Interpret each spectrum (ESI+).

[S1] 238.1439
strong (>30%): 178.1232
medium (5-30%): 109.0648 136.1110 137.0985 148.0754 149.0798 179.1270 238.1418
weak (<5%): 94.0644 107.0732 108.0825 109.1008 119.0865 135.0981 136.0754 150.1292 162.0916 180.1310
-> The ion is C13H20NO3+. This scan alone may not settle the call. RT = 325 s

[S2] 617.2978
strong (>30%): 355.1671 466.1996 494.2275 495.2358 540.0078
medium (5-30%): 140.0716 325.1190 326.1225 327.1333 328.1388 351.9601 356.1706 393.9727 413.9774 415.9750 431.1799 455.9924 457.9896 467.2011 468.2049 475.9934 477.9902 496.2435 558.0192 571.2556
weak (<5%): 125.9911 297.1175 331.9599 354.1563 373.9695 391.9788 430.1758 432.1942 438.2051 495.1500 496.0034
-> Best ion formula, uncertain: C34H41N4O7+. Class: Tetrapyrroles and derivatives. (p = 0.55). RT = 322 s.
Peak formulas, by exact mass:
- 325.1190 C18H17N2O4+
- 326.1225 C15H20NO7+
- 327.1333 C18H19N2O4+
- 430.1758 C25H24N3O4+
- 431.1799 C22H27N2O7+
- 466.1996 C30H28NO4+
- 494.2275 C27H32N3O6+
- 496.2435 C27H34N3O6+
- 571.2556 C32H35N4O6+ (loss of C2H6O)

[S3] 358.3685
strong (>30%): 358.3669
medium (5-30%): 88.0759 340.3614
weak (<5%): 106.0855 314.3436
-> The ion is C22H48NO2+. This scan alone may not settle the call. RT = 466 s

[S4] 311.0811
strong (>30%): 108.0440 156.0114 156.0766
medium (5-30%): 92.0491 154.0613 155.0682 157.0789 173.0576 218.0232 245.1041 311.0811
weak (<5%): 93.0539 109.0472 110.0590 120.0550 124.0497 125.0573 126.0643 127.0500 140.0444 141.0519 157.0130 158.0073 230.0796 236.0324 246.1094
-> [M+H]+ of C12H14N4O4S, probably Sulfadimethoxine, COc1cc(NS(=O)(=O)c2ccc(N)cc2)nc(OC)n1. Class: Benzene and substituted derivatives. (p = 0.79). RT = 263 s.
Possible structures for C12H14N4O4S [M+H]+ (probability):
- 0.79 Sulfadimethoxine, COc1cc(NS(=O)(=O)c2ccc(N)cc2)nc(OC)n1
- 0.09 sulphamoprine, COc1cc(OC)nc(NS(=O)(=O)c2ccc(N)cc2)n1
- 0.05 Sulfadoxine, COc1ncnc(NS(=O)(=O)c2ccc(N)cc2)c1OC
- 0.07 none of these
Peak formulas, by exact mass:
- 92.0491 C6H6N+ (piece *c1ccc(N)cc1)
- 108.0440 C6H6NO+
- 154.0613 C6H8N3O2+ (piece *Nc1cc(OC)nc(OC)n1)
- 156.0114 C6H6NO2S+ (piece *S(=O)(=O)c1ccc(N)cc1)
- 156.0766 C6H10N3O2+ (piece *Nc1cc(OC)nc(OC)n1)
- 218.0232 C6H8N3O4S+ (piece *S(=O)(=O)Nc1cc(OC)nc(OC)n1)
- 311.0811 precursor

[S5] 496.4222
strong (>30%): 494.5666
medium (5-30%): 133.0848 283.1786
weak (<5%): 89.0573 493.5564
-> Best ion formula, uncertain: C26H58NO7+. This scan alone may not settle the call. Some main peaks are unassigned, so the spectrum may be mixed. RT = 512 s

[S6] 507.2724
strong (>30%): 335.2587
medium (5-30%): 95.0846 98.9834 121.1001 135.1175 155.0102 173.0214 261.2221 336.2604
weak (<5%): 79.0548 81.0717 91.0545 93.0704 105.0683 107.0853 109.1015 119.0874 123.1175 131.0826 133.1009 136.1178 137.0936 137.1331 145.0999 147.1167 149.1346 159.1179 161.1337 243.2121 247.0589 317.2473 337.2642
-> Probably LPG 18:3, C24H43O9P, as [M+H]+. (p = 0.75). RT = 394 s.
Peak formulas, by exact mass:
- 95.0846 C7H11+
- 98.9834 H4O4P+
- 107.0853 C8H11+
- 121.1001 C9H13+
- 155.0102 C3H8O5P+
- 173.0214 C3H10O6P+
- 335.2587 C21H35O3+

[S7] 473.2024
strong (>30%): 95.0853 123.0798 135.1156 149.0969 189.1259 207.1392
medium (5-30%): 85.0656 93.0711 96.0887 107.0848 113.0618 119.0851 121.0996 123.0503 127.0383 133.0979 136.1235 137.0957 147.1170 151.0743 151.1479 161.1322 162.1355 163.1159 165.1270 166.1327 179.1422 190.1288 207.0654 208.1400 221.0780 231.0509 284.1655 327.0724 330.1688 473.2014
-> The ion is C22H33O11+. This scan alone may not settle the call. RT = 222 s

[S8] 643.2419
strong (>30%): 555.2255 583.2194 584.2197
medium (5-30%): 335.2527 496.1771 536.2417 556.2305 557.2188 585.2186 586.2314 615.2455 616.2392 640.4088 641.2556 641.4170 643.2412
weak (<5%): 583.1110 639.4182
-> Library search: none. No confident formula. Losses from the precursor: CO to 615.2455, C2H4O2 to 583.2194. RT = 456 s

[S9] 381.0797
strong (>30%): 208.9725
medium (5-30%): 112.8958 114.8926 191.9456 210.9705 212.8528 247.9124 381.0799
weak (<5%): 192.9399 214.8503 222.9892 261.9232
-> Reads as inorganic or metal-containing ion. (p = 0.80). RT = 14 s

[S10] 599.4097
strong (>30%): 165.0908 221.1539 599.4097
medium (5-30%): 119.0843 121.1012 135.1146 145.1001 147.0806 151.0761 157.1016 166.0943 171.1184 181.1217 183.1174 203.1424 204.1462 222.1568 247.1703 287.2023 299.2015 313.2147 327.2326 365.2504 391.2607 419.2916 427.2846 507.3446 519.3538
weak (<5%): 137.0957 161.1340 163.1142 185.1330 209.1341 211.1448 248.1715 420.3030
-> Best ion formula, uncertain: C40H55O4+. (p = 0.76). RT = 443 s.
Peak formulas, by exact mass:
- 119.0843 C9H11+
- 121.1012 C9H13+
- 137.0957 C9H13O+
- 145.1001 C11H13+
- 147.0806 C10H11O+
- 157.1016 C12H13+
- 165.0908 C10H13O2+
- 181.1217 C11H17O2+
- 185.1330 C14H17+
- 203.1424 C14H19O+
- 221.1539 C14H21O2+
- 313.2147 C21H29O2+
- 327.2326 C22H31O2+
- 391.2607 C27H35O2+
- 419.2916 C29H39O2+
- 427.2846 C27H39O4+
- 507.3446 C33H47O4+ (loss of C7H8)
- 599.4097 precursor

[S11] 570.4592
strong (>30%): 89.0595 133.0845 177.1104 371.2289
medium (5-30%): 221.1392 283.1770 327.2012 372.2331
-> The ion is C29H64NO9+. This scan alone may not settle the call. RT = 487 s

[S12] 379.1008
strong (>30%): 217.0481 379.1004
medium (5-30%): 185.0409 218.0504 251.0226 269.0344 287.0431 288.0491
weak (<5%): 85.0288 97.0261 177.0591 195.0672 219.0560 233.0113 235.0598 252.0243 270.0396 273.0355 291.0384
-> C16H20NaO9+; most likely C16H20O9 as [M+Na]+. No structure assigned. RT = 186 s

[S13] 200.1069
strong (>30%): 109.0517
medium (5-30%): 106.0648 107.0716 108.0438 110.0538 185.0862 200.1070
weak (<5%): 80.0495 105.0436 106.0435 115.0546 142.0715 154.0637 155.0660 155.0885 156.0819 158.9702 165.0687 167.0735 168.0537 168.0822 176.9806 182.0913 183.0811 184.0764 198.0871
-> C13H14NO+; most likely C13H13NO as [M+H]+. No structure assigned. This scan alone may not settle the call. (p = 0.93). RT = 336 s.
Peak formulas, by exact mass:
- 106.0648 C7H8N+ (loss of C6H6O)
- 108.0438 C6H6NO+ (loss of C7H8)
- 109.0517 C6H7NO+•
- 200.1070 precursor

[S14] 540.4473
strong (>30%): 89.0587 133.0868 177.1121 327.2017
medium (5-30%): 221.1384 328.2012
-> The ion is C28H62NO8+. (p = 0.98). RT = 511 s.
Peak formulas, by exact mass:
- 327.2017 C14H31O8+

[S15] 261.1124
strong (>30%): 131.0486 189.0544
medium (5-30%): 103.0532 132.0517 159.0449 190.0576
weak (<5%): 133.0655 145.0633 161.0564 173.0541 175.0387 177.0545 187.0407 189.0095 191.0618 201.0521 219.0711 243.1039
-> [M+H]+ of C15H16O4; a weak lead is Isomeranzin, COc1ccc2ccc(=O)oc2c1CC(=O)C(C)C or something close to it. (p = 0.56). RT = 317 s.
Possible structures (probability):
- 0.13 Meranzin, COc1ccc2ccc(=O)oc2c1CC(O)C(C)(C)O as [M+H-H2O]+
- 0.09 Isomeranzin, COc1ccc2ccc(=O)oc2c1CC(=O)C(C)C as [M+H]+
- 0.08 Meranzin, COc1ccc2ccc(=O)oc2c1CC1OC1(C)C as [M+H]+
- 0.70 none of these
Peak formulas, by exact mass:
- 103.0532 C8H7+
- 131.0486 C9H7O+
- 189.0544 C11H9O3+ (loss of C4H8O)

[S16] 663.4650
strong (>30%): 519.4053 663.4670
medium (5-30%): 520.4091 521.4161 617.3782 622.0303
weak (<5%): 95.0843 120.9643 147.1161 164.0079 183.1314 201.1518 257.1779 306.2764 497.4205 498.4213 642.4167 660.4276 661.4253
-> C33H68NaO11+; most likely C33H68O11 as [M+Na]+. No structure assigned. This ion alone may not settle the call. (p = 0.81). RT = 486 s.
Peak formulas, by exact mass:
- 95.0843 C7H11+
- 497.4205 C30H57O5+
- 519.4053 C32H55O5+
- 663.4670 precursor

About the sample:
Source given for the study: food metagenome
Acquired on: maXis
Extract: ethanol
Treatment: raw
Material: cilantro
Method: dilution 1x
Project: GFOP - Food - Plate16 fruit/veg
